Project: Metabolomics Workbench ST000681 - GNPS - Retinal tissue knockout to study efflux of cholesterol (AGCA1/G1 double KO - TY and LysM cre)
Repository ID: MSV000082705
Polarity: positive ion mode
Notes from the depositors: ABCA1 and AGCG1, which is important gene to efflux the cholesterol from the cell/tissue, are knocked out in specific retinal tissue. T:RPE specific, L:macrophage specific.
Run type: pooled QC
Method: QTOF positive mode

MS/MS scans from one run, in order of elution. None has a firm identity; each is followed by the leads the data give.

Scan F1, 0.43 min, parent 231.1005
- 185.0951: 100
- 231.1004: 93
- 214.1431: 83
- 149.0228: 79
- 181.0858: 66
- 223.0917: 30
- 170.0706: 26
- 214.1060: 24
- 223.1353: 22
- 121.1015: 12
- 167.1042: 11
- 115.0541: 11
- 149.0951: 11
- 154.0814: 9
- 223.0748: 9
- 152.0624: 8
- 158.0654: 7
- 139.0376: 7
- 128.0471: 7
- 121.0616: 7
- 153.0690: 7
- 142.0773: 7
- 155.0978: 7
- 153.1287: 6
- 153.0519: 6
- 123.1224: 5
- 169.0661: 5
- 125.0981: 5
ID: Losses from the precursor: CH2O2 to 185.0951. Low-mass fragments fit 170.0706 C10H8N3+, 121.1015 C9H13+, 115.0541 C9H7+.

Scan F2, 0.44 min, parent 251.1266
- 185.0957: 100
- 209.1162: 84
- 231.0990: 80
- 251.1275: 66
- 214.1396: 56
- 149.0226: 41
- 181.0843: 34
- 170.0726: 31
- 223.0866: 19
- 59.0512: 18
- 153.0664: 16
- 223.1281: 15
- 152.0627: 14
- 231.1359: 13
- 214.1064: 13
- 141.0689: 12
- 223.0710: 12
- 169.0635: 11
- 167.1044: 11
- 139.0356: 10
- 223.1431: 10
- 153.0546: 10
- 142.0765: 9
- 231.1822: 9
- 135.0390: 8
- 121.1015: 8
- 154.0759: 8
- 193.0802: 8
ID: Losses from the precursor: C2H2O to 209.1162. Low-mass fragments fit 153.0546 C8H9O3+, 121.1015 C9H13+.

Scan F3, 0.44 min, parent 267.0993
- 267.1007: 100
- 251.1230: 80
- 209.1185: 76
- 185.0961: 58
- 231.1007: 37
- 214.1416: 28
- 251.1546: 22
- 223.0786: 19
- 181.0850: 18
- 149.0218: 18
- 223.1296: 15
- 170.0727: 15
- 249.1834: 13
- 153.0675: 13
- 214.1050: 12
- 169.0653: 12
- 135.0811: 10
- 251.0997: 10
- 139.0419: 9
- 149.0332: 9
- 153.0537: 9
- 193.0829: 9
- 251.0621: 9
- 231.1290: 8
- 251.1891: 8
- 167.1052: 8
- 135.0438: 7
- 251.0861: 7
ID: Low-mass fragments fit 135.0811 C9H11O+.

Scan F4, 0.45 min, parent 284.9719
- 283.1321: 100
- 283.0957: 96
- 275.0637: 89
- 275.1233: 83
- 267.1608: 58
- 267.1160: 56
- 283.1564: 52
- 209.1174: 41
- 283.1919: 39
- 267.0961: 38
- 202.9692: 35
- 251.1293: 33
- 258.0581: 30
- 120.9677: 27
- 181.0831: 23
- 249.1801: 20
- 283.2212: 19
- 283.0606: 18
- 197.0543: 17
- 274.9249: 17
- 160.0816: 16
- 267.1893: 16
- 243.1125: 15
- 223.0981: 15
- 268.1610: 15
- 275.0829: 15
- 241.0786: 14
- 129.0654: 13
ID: Likely salt cluster ion: C6H9O6Na3K+. This scan alone may not settle the call.

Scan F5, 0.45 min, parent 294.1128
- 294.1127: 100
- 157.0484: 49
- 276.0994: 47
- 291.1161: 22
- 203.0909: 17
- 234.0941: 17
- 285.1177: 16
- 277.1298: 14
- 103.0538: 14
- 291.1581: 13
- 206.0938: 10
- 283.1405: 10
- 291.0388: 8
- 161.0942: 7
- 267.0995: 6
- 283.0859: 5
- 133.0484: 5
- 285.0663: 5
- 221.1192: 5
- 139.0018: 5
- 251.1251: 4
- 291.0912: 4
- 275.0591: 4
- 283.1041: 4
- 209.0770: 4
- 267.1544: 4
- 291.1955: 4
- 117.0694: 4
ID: Best ion formula, uncertain: C18H16NO3+. This scan alone may not settle the call.

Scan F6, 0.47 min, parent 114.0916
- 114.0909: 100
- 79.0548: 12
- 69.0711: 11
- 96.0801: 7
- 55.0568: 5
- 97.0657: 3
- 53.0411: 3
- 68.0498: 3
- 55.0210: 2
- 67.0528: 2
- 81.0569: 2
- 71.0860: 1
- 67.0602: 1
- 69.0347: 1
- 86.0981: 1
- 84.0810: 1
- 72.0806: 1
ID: Best ion formula, uncertain: C6H12NO+. This spectrum alone may not be enough to confirm it.

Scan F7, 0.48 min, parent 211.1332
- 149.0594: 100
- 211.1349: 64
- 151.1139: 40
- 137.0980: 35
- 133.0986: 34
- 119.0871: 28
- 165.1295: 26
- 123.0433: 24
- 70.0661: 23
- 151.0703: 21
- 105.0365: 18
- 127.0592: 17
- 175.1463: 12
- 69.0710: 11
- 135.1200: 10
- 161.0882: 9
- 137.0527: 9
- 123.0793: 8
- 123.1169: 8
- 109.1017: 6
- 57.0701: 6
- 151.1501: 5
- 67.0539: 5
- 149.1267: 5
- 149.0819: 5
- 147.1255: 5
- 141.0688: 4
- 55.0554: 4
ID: Low-mass fragments fit 123.1169 C9H15+, 109.1017 C8H13+, 57.0701 C4H9+.

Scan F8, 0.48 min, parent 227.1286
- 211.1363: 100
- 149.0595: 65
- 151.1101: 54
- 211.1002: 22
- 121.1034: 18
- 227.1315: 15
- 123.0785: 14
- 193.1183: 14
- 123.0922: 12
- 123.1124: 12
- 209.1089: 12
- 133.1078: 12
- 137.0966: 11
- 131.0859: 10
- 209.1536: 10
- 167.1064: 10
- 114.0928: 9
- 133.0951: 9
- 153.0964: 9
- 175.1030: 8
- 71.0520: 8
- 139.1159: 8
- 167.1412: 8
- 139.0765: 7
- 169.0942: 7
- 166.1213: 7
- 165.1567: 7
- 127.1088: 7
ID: Best ion formula, uncertain: C12H19O4+. Much of the strong signal is not assigned to this ion.

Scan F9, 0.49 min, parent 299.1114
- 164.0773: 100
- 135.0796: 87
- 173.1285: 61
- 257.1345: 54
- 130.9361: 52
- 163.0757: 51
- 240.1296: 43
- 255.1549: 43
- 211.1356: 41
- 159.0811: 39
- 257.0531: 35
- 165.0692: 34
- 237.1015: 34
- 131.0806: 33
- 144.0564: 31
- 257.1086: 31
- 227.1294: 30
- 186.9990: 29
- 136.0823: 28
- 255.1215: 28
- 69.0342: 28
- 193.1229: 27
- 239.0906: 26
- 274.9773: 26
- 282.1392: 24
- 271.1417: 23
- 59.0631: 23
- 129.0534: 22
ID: Losses from the precursor: CO2 to 255.1215, C2H4O2 to 239.0906. Low-mass fragments fit 131.0806 C5H11N2O2+, 69.0342 C4H5O+.

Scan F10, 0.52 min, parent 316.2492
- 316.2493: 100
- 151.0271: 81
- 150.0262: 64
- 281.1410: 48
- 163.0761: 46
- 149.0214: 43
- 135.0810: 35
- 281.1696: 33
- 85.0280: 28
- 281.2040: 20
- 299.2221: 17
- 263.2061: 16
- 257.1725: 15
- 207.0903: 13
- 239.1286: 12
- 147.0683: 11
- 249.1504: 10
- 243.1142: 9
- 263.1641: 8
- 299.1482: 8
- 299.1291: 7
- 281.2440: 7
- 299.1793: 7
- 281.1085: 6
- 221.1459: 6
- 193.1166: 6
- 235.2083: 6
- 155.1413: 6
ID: Losses from the precursor: NH3 to 299.2221. Low-mass fragments fit 85.0280 C4H5O2+.

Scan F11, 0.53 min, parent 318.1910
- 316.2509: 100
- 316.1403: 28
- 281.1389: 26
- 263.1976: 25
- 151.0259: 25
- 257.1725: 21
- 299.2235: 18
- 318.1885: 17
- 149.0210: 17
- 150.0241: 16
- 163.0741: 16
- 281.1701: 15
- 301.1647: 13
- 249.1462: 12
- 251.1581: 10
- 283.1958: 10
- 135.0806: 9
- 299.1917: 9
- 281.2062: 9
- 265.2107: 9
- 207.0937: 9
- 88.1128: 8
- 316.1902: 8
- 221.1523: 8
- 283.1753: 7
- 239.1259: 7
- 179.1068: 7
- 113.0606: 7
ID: Losses from the precursor: NH3 to 301.1647. Low-mass fragments fit 88.1128 C5H14N+.

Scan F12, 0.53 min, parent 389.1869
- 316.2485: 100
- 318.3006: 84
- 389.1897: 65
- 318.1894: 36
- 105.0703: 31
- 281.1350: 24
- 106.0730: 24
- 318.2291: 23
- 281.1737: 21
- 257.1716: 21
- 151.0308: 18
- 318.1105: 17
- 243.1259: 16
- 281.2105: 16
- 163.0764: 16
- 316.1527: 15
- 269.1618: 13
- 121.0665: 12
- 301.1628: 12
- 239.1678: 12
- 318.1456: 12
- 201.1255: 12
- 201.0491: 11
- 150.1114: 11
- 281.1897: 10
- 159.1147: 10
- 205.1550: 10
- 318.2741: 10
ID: Best ion formula, uncertain: C22H27O6+. The selected precursor is its M+2 isotope peak.

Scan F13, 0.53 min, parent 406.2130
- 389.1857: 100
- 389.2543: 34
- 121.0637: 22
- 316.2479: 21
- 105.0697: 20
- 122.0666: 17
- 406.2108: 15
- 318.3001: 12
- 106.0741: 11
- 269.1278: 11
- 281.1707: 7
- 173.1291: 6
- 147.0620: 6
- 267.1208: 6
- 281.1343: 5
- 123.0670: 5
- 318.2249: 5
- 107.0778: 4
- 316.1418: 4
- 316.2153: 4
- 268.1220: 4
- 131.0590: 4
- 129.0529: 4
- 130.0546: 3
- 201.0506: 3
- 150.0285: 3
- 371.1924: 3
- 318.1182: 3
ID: Losses from the precursor: NH3 to 389.1857. Low-mass fragments fit 105.0697 C8H9+.

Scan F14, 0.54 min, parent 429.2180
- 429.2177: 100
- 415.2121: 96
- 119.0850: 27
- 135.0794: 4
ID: Candidate ion formulas, none certain: C27H29N2O3+, score 0.54. Top candidate: [M+H]+ of C27H28N2O3. Under C27H29N2O3+: fragments: 135.0794 C9H11O+, 119.0850 C9H11+.

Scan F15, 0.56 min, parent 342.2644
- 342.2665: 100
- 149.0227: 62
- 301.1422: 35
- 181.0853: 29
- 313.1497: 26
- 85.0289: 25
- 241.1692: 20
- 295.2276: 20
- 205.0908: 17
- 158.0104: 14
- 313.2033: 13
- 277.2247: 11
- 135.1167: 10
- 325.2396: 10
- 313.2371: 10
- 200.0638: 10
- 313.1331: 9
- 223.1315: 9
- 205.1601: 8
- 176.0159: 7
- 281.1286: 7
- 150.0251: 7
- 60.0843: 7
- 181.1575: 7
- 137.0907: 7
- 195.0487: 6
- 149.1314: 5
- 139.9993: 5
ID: Low-mass fragments fit 135.1167 C10H15+, 85.0289 C4H5O2+.

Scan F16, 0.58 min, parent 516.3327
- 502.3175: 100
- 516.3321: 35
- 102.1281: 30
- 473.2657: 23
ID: Low-mass fragments fit 102.1281 C6H16N+. Candidate ion formulas, none certain: C30H46NO6+, score 0.27.

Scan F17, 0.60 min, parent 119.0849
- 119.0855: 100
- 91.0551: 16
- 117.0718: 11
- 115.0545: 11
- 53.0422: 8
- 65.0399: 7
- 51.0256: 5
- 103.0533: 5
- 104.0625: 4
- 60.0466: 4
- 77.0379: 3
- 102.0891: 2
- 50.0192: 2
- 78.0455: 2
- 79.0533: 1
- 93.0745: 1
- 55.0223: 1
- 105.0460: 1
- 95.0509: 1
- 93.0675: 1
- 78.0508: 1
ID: The ion is C9H11+. This scan alone may not settle the call.

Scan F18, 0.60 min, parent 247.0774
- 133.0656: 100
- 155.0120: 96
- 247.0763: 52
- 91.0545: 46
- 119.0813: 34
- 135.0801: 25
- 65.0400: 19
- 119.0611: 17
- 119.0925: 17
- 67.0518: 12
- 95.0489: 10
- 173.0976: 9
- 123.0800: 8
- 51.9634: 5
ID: Low-mass fragments fit 91.0545 C7H7+. Commonly read as 91.0545 (benzyl or tropylium), though other structures fit.

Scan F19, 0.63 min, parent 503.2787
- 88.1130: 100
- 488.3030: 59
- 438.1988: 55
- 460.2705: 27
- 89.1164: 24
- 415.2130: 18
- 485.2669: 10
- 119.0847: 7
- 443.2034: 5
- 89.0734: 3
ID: Losses from the precursor: HNCO to 460.2705. Low-mass fragments fit 119.0847 C9H11+.
